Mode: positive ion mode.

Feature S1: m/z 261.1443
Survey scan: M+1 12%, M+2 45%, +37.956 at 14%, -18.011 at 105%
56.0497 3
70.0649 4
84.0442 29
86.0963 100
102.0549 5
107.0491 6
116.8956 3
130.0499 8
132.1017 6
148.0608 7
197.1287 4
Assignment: [M+H]+ of C11H20N2O5; probably Leu-Glu, CC(C)CC(N)C(=O)NC(CCC(=O)O)C(=O)O or a near isomer. Likely class: Carboxylic acids and derivatives. Confidence 0.87. tR 453 s. Collision energy 50.
Assigned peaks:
- 84.0442 C4H6NO+
- 86.0963 C5H12N+
- 102.0549 C4H8NO2+
- 107.0491 C7H7O+
- 130.0499 C5H8NO3+
- 132.1017 C6H14NO2+
- 148.0608 C5H10NO4+
- 197.1287 C10H17N2O2+
Ranked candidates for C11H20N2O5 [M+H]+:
- Leu-Glu, CC(C)CC(N)C(=O)NC(CCC(=O)O)C(=O)O 0.87
- other 0.13

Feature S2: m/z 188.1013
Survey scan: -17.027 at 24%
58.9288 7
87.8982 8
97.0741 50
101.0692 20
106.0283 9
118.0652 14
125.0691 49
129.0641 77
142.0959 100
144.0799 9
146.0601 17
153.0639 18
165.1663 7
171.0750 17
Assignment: Precursor loses NH3 to 171.0750, H2O + NH3 to 153.0639, CH2O2 to 142.0959. tR 457 s. Collision energy 50.

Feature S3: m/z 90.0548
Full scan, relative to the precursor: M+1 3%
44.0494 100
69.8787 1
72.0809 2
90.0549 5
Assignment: C3H8NO2+; most likely C3H7NO2 as [M+H]+. No structure assigned. Confidence 0.79. tR 453 s. Collision energy 50.
Assigned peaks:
- 44.0494 C2H6N+
- 90.0549 C3H8NO2+ (precursor)
Ranked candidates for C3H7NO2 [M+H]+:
- Alanine, CC(N)C(=O)O 0.30
- other 0.70

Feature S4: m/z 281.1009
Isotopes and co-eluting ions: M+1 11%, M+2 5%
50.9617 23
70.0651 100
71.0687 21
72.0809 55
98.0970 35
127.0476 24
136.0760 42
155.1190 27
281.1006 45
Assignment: C13H14N4NaO2+; most likely C13H14N4O2 as [M+Na]+. No structure assigned. A better scan would help confirm this. Confidence 0.77. tR 456 s. Collision energy 50.
Assigned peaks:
- 70.0651 C4H8N+
- 72.0809 C4H10N+
- 127.0476 C3H8N2NaO2+
- 136.0760 C8H10NO+
- 281.1006 C13H14N4NaO2+ (precursor)
Ranked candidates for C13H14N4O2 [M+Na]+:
- 1-[2-(dimethylamino)ethyl]chromeno[3,4-d]triazol-4-one, CN(C)CCn1nnc2c(=O)oc3ccccc3c21 0.34
- other 0.66

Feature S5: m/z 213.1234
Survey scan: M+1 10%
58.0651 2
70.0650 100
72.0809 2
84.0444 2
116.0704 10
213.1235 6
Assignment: [M+H]+ of C10H16N2O3; a weak lead is Pro-Pro, O=C(O)C1CCCN1C(=O)C1CCCN1 or something close to it. Likely class: Carboxylic acids and derivatives. Confidence 0.68. tR 456 s. Collision energy 50.
Assigned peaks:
- 70.0650 C4H8N+
- 116.0704 C5H10NO2+
- 213.1235 C10H17N2O3+ (precursor)
Ranked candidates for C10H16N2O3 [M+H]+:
- Pro-Pro, O=C(O)C1CCCN1C(=O)C1CCCN1 0.68
- other 0.32

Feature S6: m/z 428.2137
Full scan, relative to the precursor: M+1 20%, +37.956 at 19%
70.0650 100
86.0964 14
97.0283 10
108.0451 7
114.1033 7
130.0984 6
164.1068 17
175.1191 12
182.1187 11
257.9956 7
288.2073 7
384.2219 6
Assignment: Fragments with one fitting formula: 164.1068 C10H14NO+, 97.0283 C5H5O2+, 86.0964 C5H12N+, 70.0650 C4H8N+. tR 455 s. Collision energy 50.

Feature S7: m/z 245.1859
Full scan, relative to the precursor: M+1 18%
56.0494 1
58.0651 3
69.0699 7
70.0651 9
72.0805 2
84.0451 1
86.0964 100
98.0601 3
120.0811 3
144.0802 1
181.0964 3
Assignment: [M+H]+ of C12H24N2O3; a weak lead is H-Leu-Ile-OH, CCC(C)C(NC(=O)C(N)CC(C)C)C(=O)O or something close to it. Likely class: Carboxylic acids and derivatives. Confidence 0.57. tR 456 s. Collision energy 50.
Assigned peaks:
- 69.0699 C5H9+
- 70.0651 C4H8N+
- 86.0964 C5H12N+

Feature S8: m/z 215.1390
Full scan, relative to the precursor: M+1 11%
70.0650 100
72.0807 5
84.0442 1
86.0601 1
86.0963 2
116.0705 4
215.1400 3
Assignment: [M+H]+ of C10H18N2O3; probably H-Pro-Val-OH, CC(C)C(NC(=O)C1CCCN1)C(=O)O or a near isomer. Likely class: Carboxylic acids and derivatives. Confidence 0.78. tR 456 s. Collision energy 50.
Assigned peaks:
- 70.0650 C4H8N+
- 72.0807 C4H10N+
- 215.1400 C10H19N2O3+ (precursor)
Ranked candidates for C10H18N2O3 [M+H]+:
- H-Pro-Val-OH, CC(C)C(NC(=O)C1CCCN1)C(=O)O 0.78
- other 0.22

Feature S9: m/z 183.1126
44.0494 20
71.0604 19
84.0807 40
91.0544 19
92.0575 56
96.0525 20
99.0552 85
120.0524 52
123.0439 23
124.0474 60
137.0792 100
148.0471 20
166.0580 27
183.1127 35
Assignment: Composition C9H15N2O2+; not identified further. Likely class: Carboxylic acids and derivatives. Confidence 0.94. The spectrum may be mixed. tR 452 s. Collision energy 50.
Assigned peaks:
- 44.0494 C2H6N+
- 71.0604 C3H7N2+
- 84.0807 C5H10N+
- 91.0544 C7H7+
- 99.0552 C4H7N2O+
- 123.0439 C7H7O2+
- 183.1127 C9H15N2O2+ (precursor)

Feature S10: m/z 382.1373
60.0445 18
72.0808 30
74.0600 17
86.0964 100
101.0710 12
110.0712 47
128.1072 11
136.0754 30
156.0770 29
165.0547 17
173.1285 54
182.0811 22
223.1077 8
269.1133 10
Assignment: [M+K]+ of C15H25N3O6; a weak lead is Pro-Val-Glu, CC(C)C(NC(=O)C1CCCN1)C(=O)NC(CCC(=O)O)C(=O)O or something close to it. This ion alone may not settle the call. Confidence 0.66. The spectrum may be mixed. tR 458 s. Collision energy 50.
Assigned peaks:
- 60.0445 C2H6NO+
- 72.0808 C4H10N+
- 74.0600 C3H8NO+
- 86.0964 C5H12N+
- 101.0710 C4H9N2O+
- 110.0712 C5H8N3+
- 128.1072 C7H14NO+
- 136.0754 C8H10NO+
- 156.0770 C6H10N3O2+
- 165.0547 C9H9O3+
- 173.1285 C8H17N2O2+
- 182.0811 C9H12NO3+
- 223.1077 C11H15N2O3+
- 269.1133 C12H17N2O5+

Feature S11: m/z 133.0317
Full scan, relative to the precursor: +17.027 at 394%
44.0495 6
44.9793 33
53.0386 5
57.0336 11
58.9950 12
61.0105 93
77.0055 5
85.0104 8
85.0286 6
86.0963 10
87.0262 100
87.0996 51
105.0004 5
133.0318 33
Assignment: Precursor loses CH2O2 to 87.0262. Fragments with one fitting formula: 85.0286 C4H5O2+, 57.0336 C3H5O+, 53.0386 C4H5+. tR 458 s. Collision energy 50.

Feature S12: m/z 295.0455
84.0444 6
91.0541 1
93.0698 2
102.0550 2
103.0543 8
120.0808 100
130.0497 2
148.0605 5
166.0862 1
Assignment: Fragments with one fitting formula: 103.0543 C8H7+, 84.0444 C4H6NO+. The spectrum may be mixed. tR 454 s. Collision energy 50.

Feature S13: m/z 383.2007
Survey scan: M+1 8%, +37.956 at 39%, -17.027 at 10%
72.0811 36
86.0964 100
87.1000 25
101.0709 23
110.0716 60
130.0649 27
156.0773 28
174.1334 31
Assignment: C18H28N3O6+; most likely C18H27N3O6 as [M+H]+. No structure assigned. What was isolated is the M+1 isotope of that ion. Confidence 0.89. tR 457 s. Collision energy 50.

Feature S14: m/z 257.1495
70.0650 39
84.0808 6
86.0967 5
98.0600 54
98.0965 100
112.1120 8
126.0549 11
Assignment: C12H21N2O4+; most likely C12H20N2O4 as [M+H]+. No structure assigned. Likely class: Carboxylic acids and derivatives. Confidence 0.76. The spectrum may be mixed. tR 455 s. Collision energy 50.
Assigned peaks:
- 70.0650 C4H8N+
- 84.0808 C5H10N+
- 86.0967 C5H12N+
- 98.0600 C5H8NO+
- 98.0965 C6H12N+
- 112.1120 C7H14N+
- 126.0549 C6H8NO2+
Ranked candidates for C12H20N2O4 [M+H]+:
- CCC(C)C(NC(=O)CN1CCCC1=O)C(=O)O 0.10
- CC(C)CC(NC(=O)C1CCCN1C=O)C(=O)O (in silico) 0.06
- CCC(C)C(NC(=O)C1CCCN1C=O)C(=O)O (in silico) 0.05
- CC(C)CC(NC(=O)CN1CCCC1=O)C(=O)O 0.03
- other 0.76

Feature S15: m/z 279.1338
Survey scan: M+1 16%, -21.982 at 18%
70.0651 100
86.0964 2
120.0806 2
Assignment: Tentative composition C14H19N2O4+. Likely class: Carboxylic acids and derivatives. Confidence 0.82. tR 457 s. Collision energy 50.
Assigned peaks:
- 70.0651 C4H8N+
Ranked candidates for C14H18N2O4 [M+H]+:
- prolyltyrosine, O=C(O)C(Cc1ccc(O)cc1)NC(=O)C1CCCN1 0.44
- other 0.56

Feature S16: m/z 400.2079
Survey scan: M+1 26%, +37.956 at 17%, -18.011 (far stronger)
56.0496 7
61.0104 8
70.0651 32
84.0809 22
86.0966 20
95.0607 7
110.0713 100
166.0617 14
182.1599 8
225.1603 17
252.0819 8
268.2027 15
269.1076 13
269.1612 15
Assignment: Fragments with one fitting formula: 110.0713 C5H8N3+, 95.0607 C5H7N2+, 86.0966 C5H12N+, 84.0809 C5H10N+, 70.0651 C4H8N+, 56.0496 C3H6N+. Ranked ion formulas (unconfirmed): C18H30N3O7+, score 0.09. tR 456 s. Collision energy 50.

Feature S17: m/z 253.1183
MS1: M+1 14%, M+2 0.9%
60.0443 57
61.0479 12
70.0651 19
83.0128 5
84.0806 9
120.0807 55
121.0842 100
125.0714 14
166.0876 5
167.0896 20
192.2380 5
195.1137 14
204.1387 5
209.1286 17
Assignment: Composition C12H17N2O4+; not identified further. Likely class: Carboxylic acids and derivatives. Confidence 1.00. tR 456 s. Collision energy 50.
Assigned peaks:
- 60.0443 C2H6NO+
- 70.0651 C4H8N+
- 83.0128 C4H3O2+
- 84.0806 C5H10N+
- 120.0807 C8H10N+
- 125.0714 C6H9N2O+
- 209.1286 C11H17N2O2+

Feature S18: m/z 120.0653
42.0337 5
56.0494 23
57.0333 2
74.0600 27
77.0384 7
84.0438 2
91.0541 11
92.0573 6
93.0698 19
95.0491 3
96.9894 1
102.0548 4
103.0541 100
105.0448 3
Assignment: Composition C4H10NO3+; not identified further. The spectrum may be mixed. tR 452 s. Collision energy 50.

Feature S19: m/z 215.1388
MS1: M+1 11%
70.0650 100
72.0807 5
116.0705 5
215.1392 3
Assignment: [M+H]+ of C10H18N2O3; probably H-Pro-Val-OH, CC(C)C(NC(=O)C1CCCN1)C(=O)O or a near isomer. Likely class: Carboxylic acids and derivatives. Confidence 0.78. tR 452 s. Collision energy 50.
Assigned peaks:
- 70.0650 C4H8N+
- 72.0807 C4H10N+
- 116.0705 C5H10NO2+
- 215.1392 C10H19N2O3+ (precursor)
Ranked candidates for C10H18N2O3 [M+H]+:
- H-Pro-Val-OH, CC(C)C(NC(=O)C1CCCN1)C(=O)O 0.78
- other 0.22

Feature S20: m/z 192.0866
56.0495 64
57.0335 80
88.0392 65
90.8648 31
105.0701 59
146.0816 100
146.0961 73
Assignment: C7H14NO5+; most likely C7H13NO5 as [M+H]+. No structure assigned. Likely class: Carboxylic acids and derivatives. Confidence 0.87. tR 457 s. Collision energy 50.
Assigned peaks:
- 56.0495 C3H6N+
- 57.0335 C3H5O+
- 88.0392 C3H6NO2+
- 146.0816 C6H12NO3+
Ranked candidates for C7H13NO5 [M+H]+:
- CC(NC(C(=O)O)C(C)O)C(=O)O 0.14
- CC(CO)NC(CC(=O)O)C(=O)O 0.08
- other 0.78

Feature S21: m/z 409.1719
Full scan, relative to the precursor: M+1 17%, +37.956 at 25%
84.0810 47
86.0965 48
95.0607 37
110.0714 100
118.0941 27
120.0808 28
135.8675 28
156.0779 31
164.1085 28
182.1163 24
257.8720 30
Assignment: Fragments with one fitting formula: 120.0808 C8H10N+, 110.0714 C5H8N3+, 95.0607 C5H7N2+, 86.0965 C5H12N+, 84.0810 C5H10N+. tR 456 s. Collision energy 50.

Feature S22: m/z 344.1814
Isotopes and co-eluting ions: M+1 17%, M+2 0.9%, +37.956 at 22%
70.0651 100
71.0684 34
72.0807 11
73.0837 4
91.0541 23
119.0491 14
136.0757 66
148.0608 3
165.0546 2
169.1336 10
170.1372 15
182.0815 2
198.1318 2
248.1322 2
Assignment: [M+H]+ of C15H25N3O6; a weak lead is Pro-Val-Glu, CC(C)C(NC(=O)C1CCCN1)C(=O)NC(CCC(=O)O)C(=O)O or something close to it. Confidence 0.51. tR 453 s. Collision energy 50.
Assigned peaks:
- 70.0651 C4H8N+
- 72.0807 C4H10N+
- 91.0541 C7H7+
- 119.0491 C8H7O+
- 136.0757 C8H10NO+
- 169.1336 C9H17N2O+
Ranked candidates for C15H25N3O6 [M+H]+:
- Pro-Val-Glu, CC(C)C(NC(=O)C1CCCN1)C(=O)NC(CCC(=O)O)C(=O)O 0.34
- other 0.66

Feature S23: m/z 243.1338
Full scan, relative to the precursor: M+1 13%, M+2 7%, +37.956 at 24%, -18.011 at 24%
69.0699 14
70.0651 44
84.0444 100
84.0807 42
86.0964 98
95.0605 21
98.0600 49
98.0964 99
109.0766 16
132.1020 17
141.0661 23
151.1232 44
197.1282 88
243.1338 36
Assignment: C11H19N2O4+; most likely C11H18N2O4 as [M+H]+. No structure assigned. Likely class: Carboxylic acids and derivatives. A better scan would help confirm this. Confidence 0.90. tR 455 s. Collision energy 50.
Assigned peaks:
- 69.0699 C5H9+
- 70.0651 C4H8N+
- 84.0444 C4H6NO+
- 84.0807 C5H10N+
- 86.0964 C5H12N+
- 95.0605 C5H7N2+
- 98.0600 C5H8NO+
- 98.0964 C6H12N+
- 109.0766 C6H9N2+
- 132.1020 C6H14NO2+
- 141.0661 C6H9N2O2+
- 151.1232 C9H15N2+
- 197.1282 C10H17N2O2+
- 243.1338 C11H19N2O4+ (precursor)

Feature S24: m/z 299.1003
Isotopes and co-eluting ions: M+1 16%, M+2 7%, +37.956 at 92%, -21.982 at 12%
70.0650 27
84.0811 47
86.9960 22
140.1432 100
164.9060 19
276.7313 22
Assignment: [M+K]+ of C11H20N2O5; a weak lead is Isoleucylglutamate, CCC(C)C(N)C(=O)NC(CCC(=O)O)C(=O)O or something close to it. Likely class: Carboxylic acids and derivatives. This ion alone may not settle the call. Confidence 0.57. tR 458 s. Collision energy 50.
Assigned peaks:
- 70.0650 C4H8N+
- 84.0811 C5H10N+
- 140.1432 C9H18N+

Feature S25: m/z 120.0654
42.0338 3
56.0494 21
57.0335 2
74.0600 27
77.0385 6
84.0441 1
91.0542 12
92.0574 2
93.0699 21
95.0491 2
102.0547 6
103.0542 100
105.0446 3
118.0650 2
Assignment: Composition C4H10NO3+; not identified further. The spectrum may be mixed. tR 458 s. Collision energy 50.

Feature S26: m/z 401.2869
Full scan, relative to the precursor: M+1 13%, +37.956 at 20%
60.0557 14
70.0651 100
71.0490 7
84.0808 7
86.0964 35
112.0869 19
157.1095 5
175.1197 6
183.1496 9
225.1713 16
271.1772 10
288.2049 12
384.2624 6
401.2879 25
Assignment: [M+H]+ of C18H36N6O4; probably isoleucylleucylarginine, CCC(C)C(N)C(=O)NC(CC(C)C)C(=O)NC(CCCN=C(N)N)C(=O)O or a near isomer. Likely class: Polypeptides. Confidence 0.89. tR 455 s. Collision energy 50.
Assigned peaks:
- 70.0651 C4H8N+
- 71.0490 C4H7O+
- 84.0808 C5H10N+
- 86.0964 C5H12N+
- 112.0869 C5H10N3+
- 175.1197 C6H15N4O2+
- 183.1496 C10H19N2O+
- 225.1713 C11H21N4O+
- 401.2879 C18H37N6O4+ (precursor)

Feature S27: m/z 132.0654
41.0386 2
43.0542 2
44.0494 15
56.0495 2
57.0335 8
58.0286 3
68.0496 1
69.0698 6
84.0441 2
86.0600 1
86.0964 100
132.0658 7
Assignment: Composition C5H10NO3+; not identified further. Some main peaks are unassigned, so the spectrum may be mixed. The spectrum may be mixed. tR 456 s. Collision energy 50.

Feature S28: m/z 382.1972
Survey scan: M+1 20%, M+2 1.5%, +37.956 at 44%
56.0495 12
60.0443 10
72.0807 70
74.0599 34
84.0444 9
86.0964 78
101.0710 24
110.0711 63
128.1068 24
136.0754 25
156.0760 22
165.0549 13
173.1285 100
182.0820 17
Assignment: [M+H]+ of C18H27N3O6; a weak lead is Ile-Ser-Tyr, CCC(C)C(N)C(=O)NC(CO)C(=O)NC(Cc1ccc(O)cc1)C(=O)O or something close to it. Likely class: Polypeptides. Confidence 0.51. tR 456 s. Collision energy 50.
Assigned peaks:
- 56.0495 C3H6N+
- 60.0443 C2H6NO+
- 72.0807 C4H10N+
- 74.0599 C3H8NO+
- 84.0444 C4H6NO+
- 86.0964 C5H12N+
- 101.0710 C4H9N2O+
- 110.0711 C5H8N3+
- 128.1068 C7H14NO+
- 136.0754 C8H10NO+
- 156.0760 C6H10N3O2+
- 165.0549 C9H9O3+
- 173.1285 C8H17N2O2+
- 182.0820 C9H12NO3+
Ranked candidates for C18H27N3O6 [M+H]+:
- Leu-Ser-Tyr, CC(C)CC(N)C(=O)NC(CO)C(=O)NC(Cc1ccc(O)cc1)C(=O)O 0.24
- Ile-Ser-Tyr, CCC(C)C(N)C(=O)NC(CO)C(=O)NC(Cc1ccc(O)cc1)C(=O)O 0.15
- other 0.61

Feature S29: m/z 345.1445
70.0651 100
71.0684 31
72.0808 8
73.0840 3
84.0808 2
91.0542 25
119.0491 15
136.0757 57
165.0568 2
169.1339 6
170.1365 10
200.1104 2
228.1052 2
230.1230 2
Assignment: [M+H]+ of C18H20N2O5; probably Tyr-Tyr, NC(Cc1ccc(O)cc1)C(=O)NC(Cc1ccc(O)cc1)C(=O)O or a near isomer. Likely class: Carboxylic acids and derivatives. Confidence 0.80. The spectrum may be mixed. tR 456 s. Collision energy 50.
Assigned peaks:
- 70.0651 C4H8N+
- 72.0808 C4H10N+
- 91.0542 C7H7+
- 119.0491 C8H7O+
- 136.0757 C8H10NO+
Ranked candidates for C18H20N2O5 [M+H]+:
- Tyr-Tyr, NC(Cc1ccc(O)cc1)C(=O)NC(Cc1ccc(O)cc1)C(=O)O 0.80
- other 0.20

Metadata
Species: Escherichia coli
Mass spectrometer: Thermo Orbitrap Exploris 240
Material: culture supernatant
Strain: clinical isolate
Treatment: untreated growth control
Time: 0 h
Dataset: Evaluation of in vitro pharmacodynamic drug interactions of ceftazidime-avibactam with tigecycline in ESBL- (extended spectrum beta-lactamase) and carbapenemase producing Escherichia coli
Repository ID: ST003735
